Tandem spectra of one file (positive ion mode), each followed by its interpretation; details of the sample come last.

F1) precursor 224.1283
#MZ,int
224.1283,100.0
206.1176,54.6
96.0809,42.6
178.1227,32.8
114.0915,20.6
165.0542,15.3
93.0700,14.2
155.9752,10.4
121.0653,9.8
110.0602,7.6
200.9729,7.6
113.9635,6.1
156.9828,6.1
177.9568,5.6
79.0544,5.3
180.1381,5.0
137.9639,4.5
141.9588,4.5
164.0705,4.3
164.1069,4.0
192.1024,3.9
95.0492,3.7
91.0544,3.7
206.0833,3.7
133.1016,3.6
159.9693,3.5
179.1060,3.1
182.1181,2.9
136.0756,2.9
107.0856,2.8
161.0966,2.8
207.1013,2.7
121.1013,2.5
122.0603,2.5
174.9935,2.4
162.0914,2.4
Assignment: Neutral losses: H2O to 206.1176, CH2O2 to 178.1227, C3H9N to 165.0542. Ion formula C12H18NO3+; adduct and structure open. A better scan would help confirm this. (p = 0.98). RT 4.3 min.

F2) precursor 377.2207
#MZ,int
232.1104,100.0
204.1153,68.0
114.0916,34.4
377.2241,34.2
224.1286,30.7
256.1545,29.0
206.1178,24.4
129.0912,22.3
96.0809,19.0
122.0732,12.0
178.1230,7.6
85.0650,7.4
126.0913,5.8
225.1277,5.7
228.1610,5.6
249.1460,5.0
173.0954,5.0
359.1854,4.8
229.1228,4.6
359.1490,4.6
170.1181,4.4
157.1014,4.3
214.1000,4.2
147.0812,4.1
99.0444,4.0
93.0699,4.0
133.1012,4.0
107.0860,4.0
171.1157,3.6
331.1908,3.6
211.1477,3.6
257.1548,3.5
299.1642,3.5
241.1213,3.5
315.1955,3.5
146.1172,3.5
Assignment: Small ions: 129.0912 C7H13O2+, 126.0913 C7H12NO+, 114.0916 C6H12NO+, 96.0809 C6H10N+, 85.0650 C5H9O+. Tentative formulas, best first: C17H34N2O5P+ (score 0.09, explains 88%). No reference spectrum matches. RT 7.4 min.

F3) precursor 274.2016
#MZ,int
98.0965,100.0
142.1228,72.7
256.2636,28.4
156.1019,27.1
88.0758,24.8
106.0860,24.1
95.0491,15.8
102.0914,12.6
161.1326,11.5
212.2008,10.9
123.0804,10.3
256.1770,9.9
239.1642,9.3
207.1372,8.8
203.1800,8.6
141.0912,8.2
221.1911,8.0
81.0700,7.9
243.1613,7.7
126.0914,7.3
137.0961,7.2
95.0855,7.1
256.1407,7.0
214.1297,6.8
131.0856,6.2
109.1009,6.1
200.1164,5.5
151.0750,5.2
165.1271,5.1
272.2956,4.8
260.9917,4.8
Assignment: Fragment formulas: 142.1228 C8H16NO+, 98.0965 C6H12N+. Ion formula probably C14H28NO4+. (p = 0.57). RT 9.8 min.

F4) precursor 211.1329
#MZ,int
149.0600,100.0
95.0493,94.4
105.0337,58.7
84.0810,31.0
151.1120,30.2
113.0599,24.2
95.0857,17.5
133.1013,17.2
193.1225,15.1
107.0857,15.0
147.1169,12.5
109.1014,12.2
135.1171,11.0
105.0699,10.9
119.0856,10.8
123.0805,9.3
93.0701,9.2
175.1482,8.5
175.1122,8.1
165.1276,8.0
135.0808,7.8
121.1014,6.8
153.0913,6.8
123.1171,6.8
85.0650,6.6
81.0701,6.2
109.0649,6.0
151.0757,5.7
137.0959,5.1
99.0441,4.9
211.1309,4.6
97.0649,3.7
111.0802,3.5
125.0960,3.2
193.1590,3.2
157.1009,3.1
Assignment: Neutral losses: H2O to 193.1225, C2H4O2 to 151.1120, CH2O2 + H2O to 147.1169. Small ions: 151.1120 C10H15O+, 133.1013 C10H13+, 113.0599 C6H9O2+, 95.0857 C7H11+, 95.0493 C6H7O+. No formula scored well. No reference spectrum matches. RT 6.5 min.

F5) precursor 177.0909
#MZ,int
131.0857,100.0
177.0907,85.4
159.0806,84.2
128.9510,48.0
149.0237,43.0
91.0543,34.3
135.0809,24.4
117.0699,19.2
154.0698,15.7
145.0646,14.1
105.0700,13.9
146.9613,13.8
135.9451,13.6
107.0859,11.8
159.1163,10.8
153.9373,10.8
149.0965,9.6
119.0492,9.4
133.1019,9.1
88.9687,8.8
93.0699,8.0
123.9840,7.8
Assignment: Neutral losses: H2O to 159.0806, C2H2O to 135.0809, CH2O2 to 131.0857, C2H4O2 to 117.0699. Ion C11H13O2+, likely [M+H]+ of C11H12O2; structure open. (p = 0.72). RT 7.9 min.

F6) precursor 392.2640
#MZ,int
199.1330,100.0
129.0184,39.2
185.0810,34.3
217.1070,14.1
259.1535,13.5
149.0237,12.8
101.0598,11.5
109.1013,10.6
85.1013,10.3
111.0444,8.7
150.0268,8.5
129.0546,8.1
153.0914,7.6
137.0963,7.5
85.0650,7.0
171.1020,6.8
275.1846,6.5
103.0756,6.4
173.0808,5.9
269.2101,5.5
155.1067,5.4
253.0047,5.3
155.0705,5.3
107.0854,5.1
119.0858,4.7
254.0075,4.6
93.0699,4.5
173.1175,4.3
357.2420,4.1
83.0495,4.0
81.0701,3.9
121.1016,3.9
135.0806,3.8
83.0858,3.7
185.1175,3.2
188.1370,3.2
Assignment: Ion formula probably C19H38NO7+. A better scan would help confirm this. (p = 0.81). RT 10.6 min.

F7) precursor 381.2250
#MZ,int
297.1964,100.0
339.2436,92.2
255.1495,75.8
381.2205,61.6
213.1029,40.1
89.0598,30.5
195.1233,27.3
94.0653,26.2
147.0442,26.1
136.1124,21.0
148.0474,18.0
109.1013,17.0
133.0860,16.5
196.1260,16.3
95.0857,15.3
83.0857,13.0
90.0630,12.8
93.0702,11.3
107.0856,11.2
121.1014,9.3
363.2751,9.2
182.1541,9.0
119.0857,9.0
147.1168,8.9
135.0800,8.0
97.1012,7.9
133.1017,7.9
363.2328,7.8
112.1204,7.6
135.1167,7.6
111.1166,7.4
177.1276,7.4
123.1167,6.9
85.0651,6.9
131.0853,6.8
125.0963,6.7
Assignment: Small ions: 136.1124 C9H14N+, 133.0860 C6H13O3+, 109.1013 C8H13+, 94.0653 C6H8N+, 89.0598 C4H9O2+. Commonly read as 133.0860 (polyethylene glycol unit), 89.0598 (polyethylene glycol unit), though other structures fit. No formula scored well. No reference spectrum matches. RT 10.7 min.

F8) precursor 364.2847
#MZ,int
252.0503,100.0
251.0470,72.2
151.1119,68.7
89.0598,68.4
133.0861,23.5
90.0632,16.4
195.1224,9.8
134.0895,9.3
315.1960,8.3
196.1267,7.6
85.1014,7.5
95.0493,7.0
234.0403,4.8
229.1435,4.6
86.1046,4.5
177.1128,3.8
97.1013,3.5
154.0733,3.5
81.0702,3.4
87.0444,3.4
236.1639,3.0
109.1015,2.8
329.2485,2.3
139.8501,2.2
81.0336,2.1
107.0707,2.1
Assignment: Ion formula probably C22H38NO3+. Some main peaks are unassigned, so the spectrum may be mixed. RT 11.0 min.

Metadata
Source given for the study: environmental samples
Acquired on: Q Exactive
Study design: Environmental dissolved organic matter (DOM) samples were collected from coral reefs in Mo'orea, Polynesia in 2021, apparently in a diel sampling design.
Material: reef water dissolved organic matter
Setting: coral reef
Project: Moorea2021 Diel PearlJam Recharge
Keywords: Coral reefs, DOM
